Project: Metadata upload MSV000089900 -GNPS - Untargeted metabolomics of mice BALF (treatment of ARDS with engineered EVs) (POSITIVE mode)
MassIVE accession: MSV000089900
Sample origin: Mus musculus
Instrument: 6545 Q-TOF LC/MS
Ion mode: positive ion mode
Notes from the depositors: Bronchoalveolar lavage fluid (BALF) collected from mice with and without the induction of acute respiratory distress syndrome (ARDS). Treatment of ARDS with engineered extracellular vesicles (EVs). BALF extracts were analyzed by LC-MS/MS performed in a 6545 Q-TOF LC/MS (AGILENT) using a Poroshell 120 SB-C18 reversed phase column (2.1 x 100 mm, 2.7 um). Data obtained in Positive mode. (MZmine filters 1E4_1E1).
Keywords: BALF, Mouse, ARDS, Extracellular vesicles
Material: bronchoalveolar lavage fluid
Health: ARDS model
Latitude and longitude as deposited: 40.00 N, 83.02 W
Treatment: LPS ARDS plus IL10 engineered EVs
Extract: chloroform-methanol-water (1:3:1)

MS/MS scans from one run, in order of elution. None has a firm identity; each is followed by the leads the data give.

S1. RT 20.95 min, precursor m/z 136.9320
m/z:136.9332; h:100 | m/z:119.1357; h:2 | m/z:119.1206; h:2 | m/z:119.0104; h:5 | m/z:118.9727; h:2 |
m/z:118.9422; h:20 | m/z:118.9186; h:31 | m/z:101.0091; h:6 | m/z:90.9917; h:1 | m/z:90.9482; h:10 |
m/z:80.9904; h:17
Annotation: Reads as inorganic or metal-containing ion. Estimated probability 0.80.

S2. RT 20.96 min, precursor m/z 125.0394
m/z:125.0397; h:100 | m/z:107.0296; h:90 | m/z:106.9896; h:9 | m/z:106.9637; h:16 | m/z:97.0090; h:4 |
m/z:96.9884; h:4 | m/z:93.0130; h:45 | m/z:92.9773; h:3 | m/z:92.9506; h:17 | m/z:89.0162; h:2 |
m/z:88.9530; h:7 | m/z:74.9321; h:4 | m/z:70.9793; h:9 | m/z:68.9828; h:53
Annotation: Reads as aluminium adduct ion (AlC2H10O4+). Estimated probability 0.56.

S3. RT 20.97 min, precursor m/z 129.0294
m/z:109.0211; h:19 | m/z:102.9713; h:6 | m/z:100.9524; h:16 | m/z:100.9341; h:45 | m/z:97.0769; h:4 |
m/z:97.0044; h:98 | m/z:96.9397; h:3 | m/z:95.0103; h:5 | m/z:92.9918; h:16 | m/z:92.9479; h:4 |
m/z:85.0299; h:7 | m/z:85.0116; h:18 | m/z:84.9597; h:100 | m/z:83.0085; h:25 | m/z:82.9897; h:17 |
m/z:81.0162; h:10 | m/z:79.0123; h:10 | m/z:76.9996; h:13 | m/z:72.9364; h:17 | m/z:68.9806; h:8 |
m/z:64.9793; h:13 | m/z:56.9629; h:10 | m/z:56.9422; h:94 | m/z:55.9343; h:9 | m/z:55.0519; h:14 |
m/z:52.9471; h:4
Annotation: Reads as inorganic or metal-containing ion. A better scan would help confirm this. Estimated probability 0.78.

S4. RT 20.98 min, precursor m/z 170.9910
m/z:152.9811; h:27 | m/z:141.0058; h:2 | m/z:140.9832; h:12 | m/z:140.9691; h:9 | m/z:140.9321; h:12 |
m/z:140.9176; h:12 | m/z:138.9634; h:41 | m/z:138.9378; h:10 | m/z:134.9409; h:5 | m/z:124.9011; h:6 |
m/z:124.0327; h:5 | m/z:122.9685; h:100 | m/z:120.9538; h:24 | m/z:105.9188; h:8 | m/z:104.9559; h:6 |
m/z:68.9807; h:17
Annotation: Reads as inorganic or metal-containing ion. Estimated probability 0.80.

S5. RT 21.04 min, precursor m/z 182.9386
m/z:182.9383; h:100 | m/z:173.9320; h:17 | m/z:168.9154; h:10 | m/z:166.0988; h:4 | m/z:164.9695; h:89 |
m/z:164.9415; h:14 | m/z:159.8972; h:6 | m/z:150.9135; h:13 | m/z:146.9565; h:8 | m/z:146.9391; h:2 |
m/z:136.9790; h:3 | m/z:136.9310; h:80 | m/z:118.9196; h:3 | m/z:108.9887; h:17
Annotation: Reads as inorganic or metal-containing ion. Estimated probability 0.80.

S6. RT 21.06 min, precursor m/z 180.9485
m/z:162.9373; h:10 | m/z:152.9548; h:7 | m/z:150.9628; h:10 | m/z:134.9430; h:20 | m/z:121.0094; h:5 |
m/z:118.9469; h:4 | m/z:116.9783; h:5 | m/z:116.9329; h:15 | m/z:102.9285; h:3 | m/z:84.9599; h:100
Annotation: Reads as inorganic or metal-containing ion. Estimated probability 0.80.

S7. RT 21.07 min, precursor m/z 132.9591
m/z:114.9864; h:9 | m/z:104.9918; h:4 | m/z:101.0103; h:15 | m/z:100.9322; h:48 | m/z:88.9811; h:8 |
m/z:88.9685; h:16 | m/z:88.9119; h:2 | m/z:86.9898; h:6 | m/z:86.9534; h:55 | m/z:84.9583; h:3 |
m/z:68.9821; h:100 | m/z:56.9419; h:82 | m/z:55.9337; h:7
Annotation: Reads as inorganic or metal-containing ion. Estimated probability 0.80.

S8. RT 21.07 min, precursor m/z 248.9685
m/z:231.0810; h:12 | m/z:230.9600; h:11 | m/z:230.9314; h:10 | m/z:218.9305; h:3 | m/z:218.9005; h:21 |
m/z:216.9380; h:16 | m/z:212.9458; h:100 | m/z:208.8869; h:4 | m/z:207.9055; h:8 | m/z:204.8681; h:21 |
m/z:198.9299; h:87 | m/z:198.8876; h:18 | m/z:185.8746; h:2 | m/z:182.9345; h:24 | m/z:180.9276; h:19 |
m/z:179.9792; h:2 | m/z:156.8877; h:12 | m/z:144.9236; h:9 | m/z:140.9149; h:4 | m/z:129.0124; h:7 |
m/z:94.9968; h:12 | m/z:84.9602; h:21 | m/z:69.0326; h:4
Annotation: Reads as inorganic or metal-containing ion. Estimated probability 0.80.

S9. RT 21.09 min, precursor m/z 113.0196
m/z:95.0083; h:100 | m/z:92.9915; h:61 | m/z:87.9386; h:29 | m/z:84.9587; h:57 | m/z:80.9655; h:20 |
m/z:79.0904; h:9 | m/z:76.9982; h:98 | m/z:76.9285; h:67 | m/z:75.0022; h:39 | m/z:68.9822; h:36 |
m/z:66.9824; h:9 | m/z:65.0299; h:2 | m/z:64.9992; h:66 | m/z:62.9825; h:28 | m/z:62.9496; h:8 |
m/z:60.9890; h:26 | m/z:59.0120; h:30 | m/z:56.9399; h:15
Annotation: Losses from the precursor: H2O to 95.0083, 2 H2O to 76.9982.

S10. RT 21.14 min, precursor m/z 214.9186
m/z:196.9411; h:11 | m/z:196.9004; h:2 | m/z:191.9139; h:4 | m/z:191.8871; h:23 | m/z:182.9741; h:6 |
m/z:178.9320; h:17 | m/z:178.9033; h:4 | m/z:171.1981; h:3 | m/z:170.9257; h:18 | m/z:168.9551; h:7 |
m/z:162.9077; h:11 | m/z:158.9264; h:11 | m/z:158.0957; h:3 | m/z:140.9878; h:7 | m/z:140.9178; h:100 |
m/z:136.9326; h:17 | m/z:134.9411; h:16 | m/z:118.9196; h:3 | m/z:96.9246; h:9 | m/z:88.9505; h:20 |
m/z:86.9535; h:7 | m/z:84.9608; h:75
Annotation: Reads as inorganic or metal-containing ion. Estimated probability 0.80.

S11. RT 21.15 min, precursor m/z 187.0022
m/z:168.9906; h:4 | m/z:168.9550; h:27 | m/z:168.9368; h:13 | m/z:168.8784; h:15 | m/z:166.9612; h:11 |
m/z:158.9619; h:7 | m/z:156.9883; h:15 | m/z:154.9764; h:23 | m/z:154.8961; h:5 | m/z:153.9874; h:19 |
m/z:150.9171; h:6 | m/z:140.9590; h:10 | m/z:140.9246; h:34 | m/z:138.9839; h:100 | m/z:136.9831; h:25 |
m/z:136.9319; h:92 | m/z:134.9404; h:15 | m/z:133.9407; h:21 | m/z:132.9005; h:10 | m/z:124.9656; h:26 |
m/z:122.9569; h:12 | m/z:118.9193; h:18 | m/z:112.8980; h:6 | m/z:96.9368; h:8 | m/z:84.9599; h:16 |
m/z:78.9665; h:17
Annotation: Reads as inorganic or metal-containing ion. A better scan would help confirm this. Estimated probability 0.78.

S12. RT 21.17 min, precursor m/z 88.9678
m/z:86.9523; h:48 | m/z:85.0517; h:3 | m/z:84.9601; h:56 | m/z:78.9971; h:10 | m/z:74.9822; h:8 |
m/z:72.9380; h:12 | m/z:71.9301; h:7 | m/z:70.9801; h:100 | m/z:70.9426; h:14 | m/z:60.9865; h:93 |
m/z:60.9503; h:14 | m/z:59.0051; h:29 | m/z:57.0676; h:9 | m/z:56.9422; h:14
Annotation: Reads as inorganic or metal-containing ion. Estimated probability 0.80.

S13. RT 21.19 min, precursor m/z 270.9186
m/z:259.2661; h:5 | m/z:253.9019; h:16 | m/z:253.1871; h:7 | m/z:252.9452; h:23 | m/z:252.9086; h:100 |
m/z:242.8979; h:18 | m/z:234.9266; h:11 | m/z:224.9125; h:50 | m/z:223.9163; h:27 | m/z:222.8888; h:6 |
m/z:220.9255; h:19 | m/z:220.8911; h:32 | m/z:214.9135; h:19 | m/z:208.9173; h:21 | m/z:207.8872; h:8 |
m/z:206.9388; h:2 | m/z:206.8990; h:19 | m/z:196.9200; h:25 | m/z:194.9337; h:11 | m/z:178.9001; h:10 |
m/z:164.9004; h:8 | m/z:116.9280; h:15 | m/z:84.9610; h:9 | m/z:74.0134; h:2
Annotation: Reads as inorganic or metal-containing ion. A better scan would help confirm this. Estimated probability 0.78.

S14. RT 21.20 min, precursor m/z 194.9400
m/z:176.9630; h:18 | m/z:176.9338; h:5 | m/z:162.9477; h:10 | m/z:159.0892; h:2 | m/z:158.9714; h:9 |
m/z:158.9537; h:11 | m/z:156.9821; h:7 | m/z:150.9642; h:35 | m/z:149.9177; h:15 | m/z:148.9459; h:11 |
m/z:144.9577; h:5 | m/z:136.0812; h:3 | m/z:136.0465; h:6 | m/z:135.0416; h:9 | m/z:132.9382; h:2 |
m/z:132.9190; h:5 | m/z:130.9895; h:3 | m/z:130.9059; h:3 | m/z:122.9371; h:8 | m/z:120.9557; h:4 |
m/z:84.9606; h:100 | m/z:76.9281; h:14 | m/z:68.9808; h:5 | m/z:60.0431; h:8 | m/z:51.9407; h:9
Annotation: Reads as inorganic or metal-containing ion. A better scan would help confirm this. Estimated probability 0.78.

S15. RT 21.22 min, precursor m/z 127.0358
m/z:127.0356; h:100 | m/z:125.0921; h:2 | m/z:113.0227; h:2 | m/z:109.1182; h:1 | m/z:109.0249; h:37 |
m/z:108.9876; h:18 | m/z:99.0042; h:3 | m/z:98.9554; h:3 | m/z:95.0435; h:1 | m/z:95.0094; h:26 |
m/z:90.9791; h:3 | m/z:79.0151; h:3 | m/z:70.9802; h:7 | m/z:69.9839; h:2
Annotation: Reads as magnesium adduct ion (MgC3H7N2O2+). A better scan would help confirm this. Estimated probability 0.65.

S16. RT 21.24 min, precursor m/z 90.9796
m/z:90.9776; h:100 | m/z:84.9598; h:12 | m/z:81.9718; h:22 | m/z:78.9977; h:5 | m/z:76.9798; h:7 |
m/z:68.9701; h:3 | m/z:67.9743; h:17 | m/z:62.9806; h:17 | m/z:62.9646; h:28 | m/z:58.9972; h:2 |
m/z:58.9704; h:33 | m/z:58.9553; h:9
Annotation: Reads as inorganic or metal-containing ion. Estimated probability 0.80.

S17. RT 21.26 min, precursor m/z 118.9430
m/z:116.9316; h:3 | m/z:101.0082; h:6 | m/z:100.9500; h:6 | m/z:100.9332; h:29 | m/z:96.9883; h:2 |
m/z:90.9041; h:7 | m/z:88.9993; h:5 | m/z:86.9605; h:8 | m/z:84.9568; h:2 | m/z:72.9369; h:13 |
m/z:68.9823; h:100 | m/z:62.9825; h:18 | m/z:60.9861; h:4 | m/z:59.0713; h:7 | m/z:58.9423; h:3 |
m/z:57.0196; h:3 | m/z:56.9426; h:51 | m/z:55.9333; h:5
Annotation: Reads as inorganic or metal-containing ion. Estimated probability 0.80.

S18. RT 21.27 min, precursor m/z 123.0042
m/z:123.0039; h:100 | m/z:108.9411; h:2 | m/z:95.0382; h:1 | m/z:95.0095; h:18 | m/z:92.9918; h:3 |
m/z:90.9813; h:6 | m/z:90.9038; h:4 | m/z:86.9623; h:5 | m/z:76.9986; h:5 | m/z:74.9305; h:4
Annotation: Reads as inorganic or metal-containing ion. A better scan would help confirm this. Estimated probability 0.65.

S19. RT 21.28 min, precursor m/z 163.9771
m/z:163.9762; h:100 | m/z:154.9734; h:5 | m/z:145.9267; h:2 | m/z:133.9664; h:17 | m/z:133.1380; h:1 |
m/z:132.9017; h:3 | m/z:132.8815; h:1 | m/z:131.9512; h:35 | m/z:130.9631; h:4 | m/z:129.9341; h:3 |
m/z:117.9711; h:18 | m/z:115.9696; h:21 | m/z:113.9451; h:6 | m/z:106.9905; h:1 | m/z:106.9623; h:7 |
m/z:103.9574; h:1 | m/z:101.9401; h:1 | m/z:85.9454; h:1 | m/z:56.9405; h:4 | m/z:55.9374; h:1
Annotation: Reads as inorganic or metal-containing ion. Estimated probability 0.80.
